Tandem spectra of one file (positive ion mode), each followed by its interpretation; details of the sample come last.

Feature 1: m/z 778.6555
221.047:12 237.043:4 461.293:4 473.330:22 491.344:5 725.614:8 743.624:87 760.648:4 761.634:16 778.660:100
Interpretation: Best ion formula, uncertain: C47H88NO7+. This spectrum alone may not be enough to confirm it. Retention 12.2 min.

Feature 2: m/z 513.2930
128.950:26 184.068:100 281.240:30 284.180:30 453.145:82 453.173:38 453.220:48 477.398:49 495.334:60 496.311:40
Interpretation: No confident formula. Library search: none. Retention 1.1 min.

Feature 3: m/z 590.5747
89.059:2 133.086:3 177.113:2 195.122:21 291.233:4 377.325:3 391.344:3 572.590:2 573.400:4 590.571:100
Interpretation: By mass alone: 133.086 C6H13O3+, 89.059 C4H9O2+. Possible markers: 133.086 (polyethylene glycol unit). No confident formula. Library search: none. Retention 7.8 min.

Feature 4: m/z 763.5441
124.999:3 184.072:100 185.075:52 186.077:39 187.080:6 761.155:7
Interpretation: Best ion formula, uncertain: C44H77NO7P+. The selected precursor is its M+1 isotope peak. Confidence 0.64. Retention 6.7 min.

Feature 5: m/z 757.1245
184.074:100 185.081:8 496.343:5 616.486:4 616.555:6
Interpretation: Formula candidates: C34H29O20+ (62% of fragment height). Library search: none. Retention 6.3 min.

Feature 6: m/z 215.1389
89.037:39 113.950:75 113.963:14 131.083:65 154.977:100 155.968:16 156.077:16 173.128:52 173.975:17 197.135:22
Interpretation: Losses from the precursor: C2H2O to 173.128. No confident formula. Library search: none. Retention 3.1 min.

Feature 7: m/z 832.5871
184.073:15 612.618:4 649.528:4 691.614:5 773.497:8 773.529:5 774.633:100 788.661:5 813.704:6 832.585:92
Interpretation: Best ion formula, uncertain: C48H83NO8P+. Retention 7.7 min.

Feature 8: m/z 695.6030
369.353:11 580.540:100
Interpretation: Reads as inorganic or metal-containing ion. Confidence 0.80. Retention 9.3 min.

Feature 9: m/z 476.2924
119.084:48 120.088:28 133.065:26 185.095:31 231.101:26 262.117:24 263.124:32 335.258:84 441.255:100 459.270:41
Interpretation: Best ion formula, uncertain: C29H38N3O3+. Confidence 0.60. Retention 1.0 min.
Peak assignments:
  m/z 441.255 C29H33N2O2+ (loss of H2O + NH3)
  m/z 262.117 C13H16N3O3+
  m/z 231.101 C14H15O3+
  m/z 185.095 C13H13O+
  m/z 133.065 C9H9O+
  m/z 119.084 C9H11+

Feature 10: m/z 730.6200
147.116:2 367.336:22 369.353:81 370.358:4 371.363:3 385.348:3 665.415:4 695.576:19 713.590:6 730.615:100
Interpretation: Tentatively the lipid CE 22:6;O (C49H76O3, [M+NH4]+). Confidence 0.66. Retention 9.3 min.
Peak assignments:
  m/z 730.615 C49H80NO3+ precursor
  m/z 713.590 C49H77O3+ (loss of NH3)
  m/z 695.576 C49H75O2+ (loss of H2O + NH3)
  m/z 369.353 C27H45+
  m/z 367.336 C27H43+

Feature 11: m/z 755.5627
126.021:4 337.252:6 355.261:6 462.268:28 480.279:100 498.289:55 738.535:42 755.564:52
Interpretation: Losses from the precursor: NH3 to 738.535. Formula candidates: C51H71N4O+ (100% of fragment height). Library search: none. Retention 3.7 min.

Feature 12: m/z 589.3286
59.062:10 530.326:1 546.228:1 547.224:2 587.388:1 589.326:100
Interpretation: Best ion formula, uncertain: C35H45N2O6+. Another ion of the same compound would help confirm this. Retention 3.6 min.

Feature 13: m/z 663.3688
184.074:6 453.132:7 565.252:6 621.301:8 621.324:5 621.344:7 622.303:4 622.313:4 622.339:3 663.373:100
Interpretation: No confident formula. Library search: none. Retention 4.7 min.

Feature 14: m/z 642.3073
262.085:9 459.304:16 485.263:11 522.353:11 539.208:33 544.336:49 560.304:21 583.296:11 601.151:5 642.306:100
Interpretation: Best ion formula, uncertain: C38H44NO8+. Another ion of the same compound would help confirm this. Retention 1.8 min.

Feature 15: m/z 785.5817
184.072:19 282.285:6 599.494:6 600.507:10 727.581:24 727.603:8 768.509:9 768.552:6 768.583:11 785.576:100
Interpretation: Best ion formula, uncertain: C43H82N2O8P+. Retention 5.5 min.

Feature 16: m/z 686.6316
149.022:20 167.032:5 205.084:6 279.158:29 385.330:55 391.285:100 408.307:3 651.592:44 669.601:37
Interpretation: Losses from the precursor: NH3 to 669.601, H2O + NH3 to 651.592. No confident formula. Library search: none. Retention 8.6 min.

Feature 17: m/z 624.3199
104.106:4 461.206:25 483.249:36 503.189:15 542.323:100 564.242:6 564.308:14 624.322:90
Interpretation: Formula candidates: C35H46NO9+ (82% of fragment height). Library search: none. Retention 1.4 min.

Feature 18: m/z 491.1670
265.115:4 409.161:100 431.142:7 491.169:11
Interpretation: Formula candidates: C23H27N2O10+ (74% of fragment height). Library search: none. Retention 0.6 min.

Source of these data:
Species: Mus musculus
Time: 24 weeks of age
Strain: C57BL/6
Material: plasma
Treatment: control diet
Study: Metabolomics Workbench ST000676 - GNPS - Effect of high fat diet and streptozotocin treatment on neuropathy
